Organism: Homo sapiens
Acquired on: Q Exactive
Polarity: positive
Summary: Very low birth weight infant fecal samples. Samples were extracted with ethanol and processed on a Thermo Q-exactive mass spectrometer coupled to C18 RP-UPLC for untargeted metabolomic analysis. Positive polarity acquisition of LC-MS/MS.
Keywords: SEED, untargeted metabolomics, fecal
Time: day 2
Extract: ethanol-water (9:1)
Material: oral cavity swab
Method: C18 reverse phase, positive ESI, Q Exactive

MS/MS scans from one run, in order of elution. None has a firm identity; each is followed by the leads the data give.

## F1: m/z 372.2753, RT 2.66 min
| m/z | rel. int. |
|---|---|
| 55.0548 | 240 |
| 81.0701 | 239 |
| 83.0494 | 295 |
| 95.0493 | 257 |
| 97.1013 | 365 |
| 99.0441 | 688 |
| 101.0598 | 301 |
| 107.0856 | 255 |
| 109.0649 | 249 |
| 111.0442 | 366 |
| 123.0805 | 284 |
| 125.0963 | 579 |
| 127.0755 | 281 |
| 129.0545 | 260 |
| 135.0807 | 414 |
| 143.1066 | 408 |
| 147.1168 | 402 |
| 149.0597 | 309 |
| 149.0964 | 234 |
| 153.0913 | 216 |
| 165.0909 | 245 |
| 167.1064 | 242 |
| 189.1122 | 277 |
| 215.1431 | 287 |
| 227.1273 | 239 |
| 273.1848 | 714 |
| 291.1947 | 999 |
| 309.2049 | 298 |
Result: C20H38NO5+; most likely C20H34O5 as [M+NH4]+. No structure assigned. This scan alone may not settle the call. Confidence 0.76.
Annotated peaks: 309.2049 C18H29O4+ (C2H9NO lost); 291.1947 C18H27O3+ (C2H11NO2 lost); 273.1848 C18H25O2+ (C2H13NO3 lost); 227.1273 C12H19O4+; 189.1122 C9H17O4+; 167.1064 C10H15O2+; 165.0909 C10H13O2+; 153.0913 C9H13O2+; 149.0964 C10H13O+; 149.0597 C9H9O2+; 147.1168 C11H15+; 143.1066 C8H15O2+; 135.0807 C9H11O+; 129.0545 C6H9O3+; 127.0755 C7H11O2+; 125.0963 C8H13O+; 123.0805 C8H11O+; 111.0442 C6H7O2+; 109.0649 C7H9O+; 107.0856 C8H11+; 101.0598 C5H9O2+; 99.0441 C5H7O2+; 97.1013 C7H13+; 95.0493 C6H7O+; 83.0494 C5H7O+; 81.0701 C6H9+; 55.0548 C4H7+

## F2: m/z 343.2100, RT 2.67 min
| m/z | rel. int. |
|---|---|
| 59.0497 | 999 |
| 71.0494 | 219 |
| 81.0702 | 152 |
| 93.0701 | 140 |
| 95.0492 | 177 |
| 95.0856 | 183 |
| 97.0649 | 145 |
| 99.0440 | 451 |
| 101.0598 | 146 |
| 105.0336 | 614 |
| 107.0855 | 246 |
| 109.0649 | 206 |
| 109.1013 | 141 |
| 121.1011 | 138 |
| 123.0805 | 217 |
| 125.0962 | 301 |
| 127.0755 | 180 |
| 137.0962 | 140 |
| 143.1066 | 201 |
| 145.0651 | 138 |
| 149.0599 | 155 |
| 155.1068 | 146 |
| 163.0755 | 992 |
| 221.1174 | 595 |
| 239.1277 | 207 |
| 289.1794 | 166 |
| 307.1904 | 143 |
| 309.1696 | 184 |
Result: Ion formula probably C18H31O6+. Confidence 0.78.
Annotated peaks: 309.1696 C17H25O5+ (CH6O lost); 307.1904 C18H27O4+ (2 H2O lost); 289.1794 C18H25O3+ (3 H2O lost); 239.1277 C13H19O4+; 163.0755 C10H11O2+; 155.1068 C9H15O2+; 149.0599 C9H9O2+; 145.0651 C10H9O+; 143.1066 C8H15O2+; 137.0962 C9H13O+; 127.0755 C7H11O2+; 125.0962 C8H13O+; 123.0805 C8H11O+; 121.1011 C9H13+; 109.1013 C8H13+; 109.0649 C7H9O+; 107.0855 C8H11+; 105.0336 C7H5O+; 101.0598 C5H9O2+; 99.0440 C5H7O2+; 97.0649 C6H9O+; 95.0856 C7H11+; 95.0492 C6H7O+; 93.0701 C7H9+; 81.0702 C6H9+; 71.0494 C4H7O+; 59.0497 C3H7O+

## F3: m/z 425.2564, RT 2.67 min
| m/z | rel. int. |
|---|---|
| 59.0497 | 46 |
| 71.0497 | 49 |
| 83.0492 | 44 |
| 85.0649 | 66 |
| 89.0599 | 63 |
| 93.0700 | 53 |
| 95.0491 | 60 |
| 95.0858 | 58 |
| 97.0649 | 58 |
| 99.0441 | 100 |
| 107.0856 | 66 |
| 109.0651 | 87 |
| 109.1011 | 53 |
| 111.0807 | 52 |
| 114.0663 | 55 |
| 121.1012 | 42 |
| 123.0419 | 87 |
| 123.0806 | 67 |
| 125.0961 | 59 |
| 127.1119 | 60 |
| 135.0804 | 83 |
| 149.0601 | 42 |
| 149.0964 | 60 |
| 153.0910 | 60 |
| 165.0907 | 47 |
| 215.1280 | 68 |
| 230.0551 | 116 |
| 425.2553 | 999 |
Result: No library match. Formula: undetermined. Fragments with one fitting formula: 121.1012 C9H13+, 109.1011 C8H13+, 107.0856 C8H11+, 95.0858 C7H11+, 93.0700 C7H9+, 89.0599 C4H9O2+, 59.0497 C3H7O+.

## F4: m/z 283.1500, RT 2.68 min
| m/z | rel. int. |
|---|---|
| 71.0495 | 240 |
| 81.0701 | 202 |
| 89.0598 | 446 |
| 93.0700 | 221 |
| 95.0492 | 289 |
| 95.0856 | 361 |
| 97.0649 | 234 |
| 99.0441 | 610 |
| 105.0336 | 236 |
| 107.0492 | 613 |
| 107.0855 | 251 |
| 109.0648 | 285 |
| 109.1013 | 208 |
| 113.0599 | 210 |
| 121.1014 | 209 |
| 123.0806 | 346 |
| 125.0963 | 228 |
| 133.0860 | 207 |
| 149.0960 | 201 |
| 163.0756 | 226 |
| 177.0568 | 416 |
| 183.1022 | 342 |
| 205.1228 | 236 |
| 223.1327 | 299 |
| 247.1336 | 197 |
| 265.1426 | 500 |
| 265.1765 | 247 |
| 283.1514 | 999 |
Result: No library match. Formula candidates: C13H24NaO5+ (90% of fragment height). Fragments with one fitting formula: 121.1014 C9H13+, 109.1013 C8H13+, 107.0855 C8H11+, 95.0856 C7H11+, 93.0700 C7H9+, 89.0598 C4H9O2+, 81.0701 C6H9+.

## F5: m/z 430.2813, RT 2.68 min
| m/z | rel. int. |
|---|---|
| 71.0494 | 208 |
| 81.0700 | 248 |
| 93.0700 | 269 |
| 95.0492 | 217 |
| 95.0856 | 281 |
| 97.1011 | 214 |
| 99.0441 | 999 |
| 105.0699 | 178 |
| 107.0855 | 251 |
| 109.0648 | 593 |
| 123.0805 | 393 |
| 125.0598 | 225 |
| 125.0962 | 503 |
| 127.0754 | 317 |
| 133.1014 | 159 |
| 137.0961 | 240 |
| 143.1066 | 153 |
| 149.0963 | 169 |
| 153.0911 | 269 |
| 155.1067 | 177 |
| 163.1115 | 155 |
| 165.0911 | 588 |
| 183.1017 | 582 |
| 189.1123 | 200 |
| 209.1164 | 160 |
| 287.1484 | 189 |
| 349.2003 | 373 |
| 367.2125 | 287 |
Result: C22H40NO7+; most likely C22H36O7 as [M+NH4]+. No structure assigned. This scan alone may not settle the call. Confidence 0.82.
Annotated peaks: 367.2125 C20H31O6+ (C2H9NO lost); 349.2003 C20H29O5+ (C2H11NO2 lost); 287.1484 C14H23O6+; 209.1164 C12H17O3+; 189.1123 C9H17O4+; 183.1017 C10H15O3+; 165.0911 C10H13O2+; 163.1115 C11H15O+; 155.1067 C9H15O2+; 153.0911 C9H13O2+; 149.0963 C10H13O+; 143.1066 C8H15O2+; 137.0961 C9H13O+; 133.1014 C10H13+; 127.0754 C7H11O2+; 125.0962 C8H13O+; 125.0598 C7H9O2+; 123.0805 C8H11O+; 109.0648 C7H9O+; 107.0855 C8H11+; 105.0699 C8H9+; 99.0441 C5H7O2+; 97.1011 C7H13+; 95.0856 C7H11+; 95.0492 C6H7O+; 93.0700 C7H9+; 81.0700 C6H9+; 71.0494 C4H7O+

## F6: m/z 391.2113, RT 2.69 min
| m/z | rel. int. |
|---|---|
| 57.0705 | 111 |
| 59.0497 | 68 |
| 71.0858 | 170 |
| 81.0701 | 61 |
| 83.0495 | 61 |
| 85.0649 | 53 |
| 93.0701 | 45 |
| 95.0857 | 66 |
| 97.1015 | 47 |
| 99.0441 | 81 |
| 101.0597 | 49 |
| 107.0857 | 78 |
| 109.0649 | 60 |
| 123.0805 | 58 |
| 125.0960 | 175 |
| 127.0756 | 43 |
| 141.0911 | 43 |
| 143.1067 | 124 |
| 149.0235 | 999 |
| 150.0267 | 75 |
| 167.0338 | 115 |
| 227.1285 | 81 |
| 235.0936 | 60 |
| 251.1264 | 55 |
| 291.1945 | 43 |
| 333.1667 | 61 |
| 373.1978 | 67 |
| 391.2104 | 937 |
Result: Ion formula probably C20H32NaO6+. Confidence 0.67.
Annotated peaks: 391.2104 C20H32NaO6+ (precursor); 373.1978 C20H30NaO5+ (H2O lost); 333.1667 C17H26NaO5+ (C3H6O lost); 235.0936 C11H16NaO4+; 227.1285 C12H19O4+; 167.0338 C8H7O4+; 149.0235 C8H5O3+; 143.1067 C8H15O2+; 141.0911 C8H13O2+; 127.0756 C7H11O2+; 125.0960 C8H13O+; 123.0805 C8H11O+; 109.0649 C7H9O+; 107.0857 C8H11+; 101.0597 C5H9O2+; 99.0441 C5H7O2+; 97.1015 C7H13+; 95.0857 C7H11+; 93.0701 C7H9+; 85.0649 C5H9O+; 83.0495 C5H7O+; 81.0701 C6H9+; 71.0858 C5H11+; 59.0497 C3H7O+; 57.0705 C4H9+

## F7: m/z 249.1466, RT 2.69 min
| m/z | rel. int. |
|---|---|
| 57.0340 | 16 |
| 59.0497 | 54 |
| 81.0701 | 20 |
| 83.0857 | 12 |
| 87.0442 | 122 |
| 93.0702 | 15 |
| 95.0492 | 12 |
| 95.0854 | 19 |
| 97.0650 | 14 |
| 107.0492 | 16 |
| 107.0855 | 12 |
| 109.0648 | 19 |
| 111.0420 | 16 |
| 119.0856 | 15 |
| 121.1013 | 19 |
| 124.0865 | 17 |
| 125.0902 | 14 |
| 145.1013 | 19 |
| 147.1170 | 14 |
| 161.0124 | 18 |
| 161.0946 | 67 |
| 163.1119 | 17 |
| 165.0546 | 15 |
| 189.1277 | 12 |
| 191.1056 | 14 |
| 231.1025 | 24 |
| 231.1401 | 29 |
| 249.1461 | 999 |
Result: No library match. Formula: undetermined. Fragments with one fitting formula: 124.0865 C6H10N3+, 121.1013 C9H13+, 107.0855 C8H11+, 95.0854 C7H11+, 93.0702 C7H9+, 87.0442 C4H7O2+, 83.0857 C6H11+, 81.0701 C6H9+, 59.0497 C3H7O+, 57.0340 C3H5O+.

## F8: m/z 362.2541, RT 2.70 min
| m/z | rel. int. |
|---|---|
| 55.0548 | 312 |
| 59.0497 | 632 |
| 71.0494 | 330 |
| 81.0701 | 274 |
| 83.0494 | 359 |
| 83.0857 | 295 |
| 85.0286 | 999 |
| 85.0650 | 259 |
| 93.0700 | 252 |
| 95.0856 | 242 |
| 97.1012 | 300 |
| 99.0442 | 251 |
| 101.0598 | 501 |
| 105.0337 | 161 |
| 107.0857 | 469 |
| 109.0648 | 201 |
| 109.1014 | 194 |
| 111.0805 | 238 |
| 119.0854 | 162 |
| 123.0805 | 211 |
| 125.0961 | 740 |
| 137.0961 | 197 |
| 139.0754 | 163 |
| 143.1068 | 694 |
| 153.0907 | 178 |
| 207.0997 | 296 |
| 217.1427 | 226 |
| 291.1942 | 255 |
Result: C18H36NO6+; most likely C18H32O6 as [M+NH4]+. No structure assigned. Confidence 0.88.
Annotated peaks: 291.1942 C18H27O3+ (H9NO3 lost); 217.1427 C11H21O4+; 153.0907 C9H13O2+; 143.1068 C8H15O2+; 139.0754 C8H11O2+; 137.0961 C9H13O+; 125.0961 C8H13O+; 123.0805 C8H11O+; 119.0854 C9H11+; 111.0805 C7H11O+; 109.1014 C8H13+; 109.0648 C7H9O+; 107.0857 C8H11+; 105.0337 C7H5O+; 101.0598 C5H9O2+; 99.0442 C5H7O2+; 97.1012 C7H13+; 95.0856 C7H11+; 93.0700 C7H9+; 85.0650 C5H9O+; 85.0286 C4H5O2+; 83.0857 C6H11+; 83.0494 C5H7O+; 81.0701 C6H9+; 71.0494 C4H7O+; 59.0497 C3H7O+; 55.0548 C4H7+

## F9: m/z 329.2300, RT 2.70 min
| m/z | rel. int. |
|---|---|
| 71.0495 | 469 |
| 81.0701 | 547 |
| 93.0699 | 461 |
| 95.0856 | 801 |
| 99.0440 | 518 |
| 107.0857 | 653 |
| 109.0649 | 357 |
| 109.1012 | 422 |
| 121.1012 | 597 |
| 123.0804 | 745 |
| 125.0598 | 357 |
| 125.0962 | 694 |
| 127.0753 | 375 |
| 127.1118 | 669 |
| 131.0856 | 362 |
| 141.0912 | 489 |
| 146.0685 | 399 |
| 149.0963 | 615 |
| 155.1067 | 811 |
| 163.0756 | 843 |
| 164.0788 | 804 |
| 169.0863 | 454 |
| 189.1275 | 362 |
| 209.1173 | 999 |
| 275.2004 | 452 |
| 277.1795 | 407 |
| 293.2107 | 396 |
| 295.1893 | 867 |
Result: C18H33O5+; most likely C18H32O5 as [M+H]+. No structure assigned. This scan alone may not settle the call. Confidence 0.75.
Annotated peaks: 295.1893 C17H27O4+ (CH6O lost); 293.2107 C18H29O3+ (2 H2O lost); 277.1795 C17H25O3+ (CH8O2 lost); 275.2004 C18H27O2+ (3 H2O lost); 169.0863 C9H13O3+; 163.0756 C10H11O2+; 155.1067 C9H15O2+; 149.0963 C10H13O+; 141.0912 C8H13O2+; 131.0856 C10H11+; 127.1118 C8H15O+; 127.0753 C7H11O2+; 125.0962 C8H13O+; 125.0598 C7H9O2+; 123.0804 C8H11O+; 121.1012 C9H13+; 109.1012 C8H13+; 109.0649 C7H9O+; 107.0857 C8H11+; 99.0440 C5H7O2+; 95.0856 C7H11+; 93.0699 C7H9+; 81.0701 C6H9+; 71.0495 C4H7O+

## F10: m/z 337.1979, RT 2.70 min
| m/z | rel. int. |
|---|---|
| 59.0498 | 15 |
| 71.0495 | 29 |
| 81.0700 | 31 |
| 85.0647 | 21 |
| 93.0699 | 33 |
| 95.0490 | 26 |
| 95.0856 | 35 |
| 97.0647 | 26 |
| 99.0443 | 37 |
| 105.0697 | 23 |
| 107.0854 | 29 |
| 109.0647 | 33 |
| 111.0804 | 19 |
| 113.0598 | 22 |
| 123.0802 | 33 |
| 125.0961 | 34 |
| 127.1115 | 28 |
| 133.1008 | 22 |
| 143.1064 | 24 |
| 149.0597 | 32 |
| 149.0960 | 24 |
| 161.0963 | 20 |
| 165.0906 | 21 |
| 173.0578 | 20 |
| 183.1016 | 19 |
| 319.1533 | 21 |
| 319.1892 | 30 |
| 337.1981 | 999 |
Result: C17H30NaO5+; most likely C17H30O5 as [M+Na]+. No structure assigned. Another ion of the same compound would help confirm this. Confidence 0.73.
Annotated peaks: 337.1981 C17H30NaO5+ (precursor); 319.1892 C17H28NaO4+ (H2O lost); 183.1016 C10H15O3+; 165.0906 C10H13O2+; 161.0963 C11H13O+; 149.0960 C10H13O+; 149.0597 C9H9O2+; 143.1064 C8H15O2+; 133.1008 C10H13+; 127.1115 C8H15O+; 125.0961 C8H13O+; 123.0802 C8H11O+; 113.0598 C6H9O2+; 111.0804 C7H11O+; 109.0647 C7H9O+; 107.0854 C8H11+; 105.0697 C8H9+; 99.0443 C5H7O2+; 97.0647 C6H9O+; 95.0856 C7H11+; 95.0490 C6H7O+; 93.0699 C7H9+; 85.0647 C5H9O+; 81.0700 C6H9+; 71.0495 C4H7O+; 59.0498 C3H7O+

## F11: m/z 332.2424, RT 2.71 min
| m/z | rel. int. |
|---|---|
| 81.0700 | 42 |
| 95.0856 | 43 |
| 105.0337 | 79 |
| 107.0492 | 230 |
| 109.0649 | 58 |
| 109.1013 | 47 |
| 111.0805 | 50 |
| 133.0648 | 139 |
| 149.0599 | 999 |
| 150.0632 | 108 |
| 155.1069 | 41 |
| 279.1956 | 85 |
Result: C17H34NO5+; most likely C17H30O5 as [M+NH4]+. No structure assigned. Confidence 0.75.
Annotated peaks: 279.1956 C17H27O3+ (2 H2O + NH3 lost); 155.1069 C9H15O2+; 149.0599 C9H9O2+; 133.0648 C9H9O+; 111.0805 C7H11O+; 109.1013 C8H13+; 109.0649 C7H9O+; 107.0492 C7H7O+; 105.0337 C7H5O+; 95.0856 C7H11+; 81.0700 C6H9+

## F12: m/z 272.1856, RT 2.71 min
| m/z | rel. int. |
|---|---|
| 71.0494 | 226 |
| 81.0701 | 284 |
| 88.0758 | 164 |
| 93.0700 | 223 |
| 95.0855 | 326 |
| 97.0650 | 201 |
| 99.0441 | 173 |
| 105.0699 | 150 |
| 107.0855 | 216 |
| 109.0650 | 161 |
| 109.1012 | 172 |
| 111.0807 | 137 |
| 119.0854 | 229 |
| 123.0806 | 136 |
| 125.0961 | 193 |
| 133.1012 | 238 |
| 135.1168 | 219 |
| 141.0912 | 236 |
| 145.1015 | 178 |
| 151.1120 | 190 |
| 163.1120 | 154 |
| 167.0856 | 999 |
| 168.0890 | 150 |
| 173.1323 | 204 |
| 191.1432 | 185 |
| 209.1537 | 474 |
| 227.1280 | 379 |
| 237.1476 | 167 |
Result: C14H26NO4+; most likely C14H22O4 as [M+NH4]+. No structure assigned. Confidence 0.87.
Annotated peaks: 237.1476 C14H21O3+ (H2O + NH3 lost); 227.1280 C12H19O4+ (C2H7N lost); 209.1537 C13H21O2+ (CH5NO2 lost); 191.1432 C13H19O+ (CH7NO3 lost); 173.1323 C13H17+ (CH9NO4 lost); 163.1120 C11H15O+; 151.1120 C10H15O+; 145.1015 C11H13+; 141.0912 C8H13O2+; 135.1168 C10H15+; 133.1012 C10H13+; 125.0961 C8H13O+; 123.0806 C8H11O+; 119.0854 C9H11+; 111.0807 C7H11O+; 109.1012 C8H13+; 109.0650 C7H9O+; 107.0855 C8H11+; 105.0699 C8H9+; 99.0441 C5H7O2+; 97.0650 C6H9O+; 95.0855 C7H11+; 93.0700 C7H9+; 81.0701 C6H9+; 71.0494 C4H7O+

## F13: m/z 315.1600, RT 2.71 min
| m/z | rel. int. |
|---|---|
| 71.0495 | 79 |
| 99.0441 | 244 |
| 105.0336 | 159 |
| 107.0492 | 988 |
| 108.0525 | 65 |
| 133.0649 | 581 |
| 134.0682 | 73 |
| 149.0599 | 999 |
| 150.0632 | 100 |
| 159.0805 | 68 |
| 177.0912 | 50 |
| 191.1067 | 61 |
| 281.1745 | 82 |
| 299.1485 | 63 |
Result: Likely Platyphyllonol, O=C(CCc1ccc(O)cc1)CC(O)CCc1ccc(O)cc1 or a close isomer (C19H22O4, [M+H]+). Confidence 0.79.
Annotated peaks: 191.1067 C12H15O2+; 177.0912 C11H13O2+; 159.0805 C11H11O+; 149.0599 C9H9O2+; 133.0649 C9H9O+; 107.0492 C7H7O+; 105.0336 C7H5O+; 99.0441 C5H7O2+; 71.0495 C4H7O+
Ranked candidates for C19H22O4 [M+H]+: Platyphyllonol, O=C(CCc1ccc(O)cc1)CC(O)CCc1ccc(O)cc1 0.38; none of these 0.62

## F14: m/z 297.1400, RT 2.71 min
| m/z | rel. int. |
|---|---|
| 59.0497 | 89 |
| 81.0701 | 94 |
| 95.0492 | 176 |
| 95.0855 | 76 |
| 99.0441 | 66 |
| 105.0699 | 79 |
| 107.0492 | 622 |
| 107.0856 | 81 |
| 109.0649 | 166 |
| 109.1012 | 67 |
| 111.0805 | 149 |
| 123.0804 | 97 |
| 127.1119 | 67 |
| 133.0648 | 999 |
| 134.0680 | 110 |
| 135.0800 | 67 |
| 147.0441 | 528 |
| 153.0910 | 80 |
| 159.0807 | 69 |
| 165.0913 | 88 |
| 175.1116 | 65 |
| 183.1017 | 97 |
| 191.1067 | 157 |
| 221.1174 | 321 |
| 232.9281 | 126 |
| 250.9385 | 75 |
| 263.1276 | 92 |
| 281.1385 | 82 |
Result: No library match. Formula: undetermined. Fragments with one fitting formula: 109.1012 C8H13+, 107.0856 C8H11+, 105.0699 C8H9+, 95.0855 C7H11+, 81.0701 C6H9+, 59.0497 C3H7O+.

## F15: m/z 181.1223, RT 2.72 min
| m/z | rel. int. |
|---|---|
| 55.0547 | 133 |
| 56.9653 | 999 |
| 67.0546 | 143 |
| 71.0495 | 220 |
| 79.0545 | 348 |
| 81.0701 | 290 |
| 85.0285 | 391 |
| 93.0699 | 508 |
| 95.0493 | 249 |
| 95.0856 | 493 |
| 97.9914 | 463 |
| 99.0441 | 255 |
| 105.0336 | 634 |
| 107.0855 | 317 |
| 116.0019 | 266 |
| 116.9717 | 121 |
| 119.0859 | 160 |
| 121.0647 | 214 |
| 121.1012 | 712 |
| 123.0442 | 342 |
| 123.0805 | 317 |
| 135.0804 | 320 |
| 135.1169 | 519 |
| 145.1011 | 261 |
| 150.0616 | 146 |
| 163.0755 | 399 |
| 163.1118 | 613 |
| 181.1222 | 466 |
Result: The ion is C11H17O2+. Confidence 1.00.
Annotated peaks: 181.1222 C11H17O2+ (precursor); 163.1118 C11H15O+ (H2O lost); 145.1011 C11H13+ (2 H2O lost); 135.1169 C10H15+ (CH2O2 lost); 135.0804 C9H11O+ (C2H6O lost); 123.0805 C8H11O+ (C3H6O lost); 123.0442 C7H7O2+ (C4H10 lost); 121.1012 C9H13+ (C2H4O2 lost); 121.0647 C8H9O+ (C3H8O lost); 119.0859 C9H11+ (C2H6O2 lost); 107.0855 C8H11+ (C3H6O2 lost); 99.0441 C5H7O2+ (C6H10 lost); 95.0856 C7H11+ (C4H6O2 lost); 95.0493 C6H7O+ (C5H10O lost); 93.0699 C7H9+ (C4H8O2 lost); 85.0285 C4H5O2+ (C7H12 lost); 81.0701 C6H9+; 79.0545 C6H7+; 71.0495 C4H7O+; 67.0546 C5H7+; 55.0547 C4H7+

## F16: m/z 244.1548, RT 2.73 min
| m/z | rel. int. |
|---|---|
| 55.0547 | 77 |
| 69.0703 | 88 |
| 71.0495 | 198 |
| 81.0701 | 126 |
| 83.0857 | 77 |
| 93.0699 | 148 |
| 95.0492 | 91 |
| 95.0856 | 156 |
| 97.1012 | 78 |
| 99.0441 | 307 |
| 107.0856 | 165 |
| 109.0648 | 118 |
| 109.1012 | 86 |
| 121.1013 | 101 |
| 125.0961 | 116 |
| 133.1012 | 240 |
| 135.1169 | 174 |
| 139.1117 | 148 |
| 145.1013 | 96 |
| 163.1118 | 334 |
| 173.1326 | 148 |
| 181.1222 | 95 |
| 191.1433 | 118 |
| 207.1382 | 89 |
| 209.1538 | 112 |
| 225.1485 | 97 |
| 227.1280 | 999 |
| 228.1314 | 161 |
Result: C12H22NO4+; most likely C12H18O4 as [M+NH4]+. No structure assigned. Confidence 0.90.
Annotated peaks: 227.1280 C12H19O4+ (NH3 lost); 181.1222 C11H17O2+ (CH5NO2 lost); 163.1118 C11H15O+ (CH7NO3 lost); 145.1013 C11H13+ (CH9NO4 lost); 139.1117 C9H15O+; 135.1169 C10H15+; 133.1012 C10H13+; 125.0961 C8H13O+; 121.1013 C9H13+; 109.1012 C8H13+; 109.0648 C7H9O+; 107.0856 C8H11+; 99.0441 C5H7O2+; 97.1012 C7H13+; 95.0856 C7H11+; 95.0492 C6H7O+; 93.0699 C7H9+; 83.0857 C6H11+; 81.0701 C6H9+; 71.0495 C4H7O+; 69.0703 C5H9+; 55.0547 C4H7+

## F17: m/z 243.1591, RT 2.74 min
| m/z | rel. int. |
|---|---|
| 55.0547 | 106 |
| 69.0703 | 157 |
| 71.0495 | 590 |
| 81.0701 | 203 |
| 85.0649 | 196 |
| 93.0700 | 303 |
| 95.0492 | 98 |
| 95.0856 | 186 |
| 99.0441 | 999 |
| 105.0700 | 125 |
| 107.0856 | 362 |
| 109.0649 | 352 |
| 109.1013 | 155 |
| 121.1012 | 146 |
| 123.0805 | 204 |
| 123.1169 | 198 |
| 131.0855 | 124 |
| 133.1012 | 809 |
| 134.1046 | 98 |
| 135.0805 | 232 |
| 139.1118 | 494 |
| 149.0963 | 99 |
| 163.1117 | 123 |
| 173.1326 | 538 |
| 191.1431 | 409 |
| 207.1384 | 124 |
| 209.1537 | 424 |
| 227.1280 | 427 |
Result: C13H23O4+; most likely C13H22O4 as [M+H]+. No structure assigned. Confidence 0.89.
Annotated peaks: 227.1280 C12H19O4+ (CH4 lost); 207.1384 C13H19O2+ (2 H2O lost); 163.1117 C11H15O+ (C2H8O3 lost); 149.0963 C10H13O+ (C3H10O3 lost); 139.1118 C9H15O+; 133.1012 C10H13+; 131.0855 C10H11+; 123.1169 C9H15+; 123.0805 C8H11O+; 121.1012 C9H13+; 109.1013 C8H13+; 109.0649 C7H9O+; 107.0856 C8H11+; 105.0700 C8H9+; 99.0441 C5H7O2+; 95.0856 C7H11+; 95.0492 C6H7O+; 93.0700 C7H9+; 85.0649 C5H9O+; 81.0701 C6H9+; 71.0495 C4H7O+; 69.0703 C5H9+; 55.0547 C4H7+

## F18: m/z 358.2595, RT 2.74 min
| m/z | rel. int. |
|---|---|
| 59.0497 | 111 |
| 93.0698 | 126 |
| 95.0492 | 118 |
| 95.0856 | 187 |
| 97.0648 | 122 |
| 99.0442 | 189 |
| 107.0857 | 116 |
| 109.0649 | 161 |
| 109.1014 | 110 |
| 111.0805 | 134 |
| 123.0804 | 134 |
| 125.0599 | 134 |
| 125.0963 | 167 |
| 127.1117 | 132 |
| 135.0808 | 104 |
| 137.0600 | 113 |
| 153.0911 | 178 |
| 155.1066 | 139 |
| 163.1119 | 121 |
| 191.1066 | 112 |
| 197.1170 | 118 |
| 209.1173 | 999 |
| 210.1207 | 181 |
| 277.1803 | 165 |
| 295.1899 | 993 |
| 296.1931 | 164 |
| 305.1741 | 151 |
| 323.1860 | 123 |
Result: Ion formula probably C19H36NO5+. Confidence 0.55.
Annotated peaks: 295.1899 C17H27O4+ (C2H9NO lost); 277.1803 C17H25O3+ (C2H11NO2 lost); 197.1170 C11H17O3+; 191.1066 C12H15O2+; 163.1119 C11H15O+; 155.1066 C9H15O2+; 153.0911 C9H13O2+; 137.0600 C8H9O2+; 135.0808 C9H11O+; 127.1117 C8H15O+; 125.0963 C8H13O+; 125.0599 C7H9O2+; 123.0804 C8H11O+; 111.0805 C7H11O+; 109.1014 C8H13+; 109.0649 C7H9O+; 107.0857 C8H11+; 99.0442 C5H7O2+; 97.0648 C6H9O+; 95.0856 C7H11+; 95.0492 C6H7O+; 93.0698 C7H9+; 59.0497 C3H7O+

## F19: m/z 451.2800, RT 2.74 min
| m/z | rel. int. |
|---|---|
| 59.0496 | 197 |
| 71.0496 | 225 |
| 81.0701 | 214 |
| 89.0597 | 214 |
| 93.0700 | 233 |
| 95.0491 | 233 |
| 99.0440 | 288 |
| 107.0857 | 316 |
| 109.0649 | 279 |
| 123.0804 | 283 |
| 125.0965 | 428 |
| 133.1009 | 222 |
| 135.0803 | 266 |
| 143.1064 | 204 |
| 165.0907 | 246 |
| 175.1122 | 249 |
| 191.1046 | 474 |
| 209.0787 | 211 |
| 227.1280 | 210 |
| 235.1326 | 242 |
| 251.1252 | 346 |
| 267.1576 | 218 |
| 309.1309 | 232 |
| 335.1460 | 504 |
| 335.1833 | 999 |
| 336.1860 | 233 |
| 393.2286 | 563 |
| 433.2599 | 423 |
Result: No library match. Formula: undetermined. Fragments with one fitting formula: 133.1009 C10H13+, 107.0857 C8H11+, 93.0700 C7H9+, 89.0597 C4H9O2+, 81.0701 C6H9+, 59.0496 C3H7O+.
